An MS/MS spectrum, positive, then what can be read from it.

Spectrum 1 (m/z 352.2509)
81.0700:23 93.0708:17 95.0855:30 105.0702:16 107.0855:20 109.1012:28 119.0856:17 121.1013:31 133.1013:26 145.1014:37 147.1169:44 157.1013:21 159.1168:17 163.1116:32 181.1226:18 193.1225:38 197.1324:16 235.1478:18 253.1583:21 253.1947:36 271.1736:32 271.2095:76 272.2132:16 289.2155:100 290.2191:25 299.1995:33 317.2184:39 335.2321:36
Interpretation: Ion C20H34NO4+, likely [M+NH4]+ of C20H30O4; structure open. This scan alone may not settle the call. Observed at 4.6 min.
Annotated peaks: 299.1995: C20H27O2+ (loss of 2 H2O + NH3); 289.2155: C19H29O2+ (loss of CH5NO2); 253.1947: C19H25+ (loss of CH9NO4); 253.1583: C18H21O+ (loss of C2H13NO3); 235.1478: C18H19+; 193.1225: C12H17O2+; 181.1226: C11H17O2+; 163.1116: C11H15O+; 159.1168: C12H15+; 157.1013: C12H13+; 147.1169: C11H15+; 145.1014: C11H13+; 133.1013: C10H13+; 121.1013: C9H13+; 119.0856: C9H11+; 109.1012: C8H13+; 107.0855: C8H11+; 105.0702: C8H9+; 95.0855: C7H11+; 93.0708: C7H9+; 81.0700: C6H9+

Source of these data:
Organism: Mus musculus
Instrument: Q-Exactive
Preparation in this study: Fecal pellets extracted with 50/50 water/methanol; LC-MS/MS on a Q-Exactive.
Sample: dose: 4 weeks; time: collection 2; genotype: LDLR knockout; latitude and longitude as deposited: 32.84 N, 117.26 W; setting: In chamber; cage: 9; treatment: intermittent hypoxia (IHH); medium: high-fat diet; extract: 50/50 water/methanol; material: feces
Study: Mouse Fecal Metabolites
MassIVE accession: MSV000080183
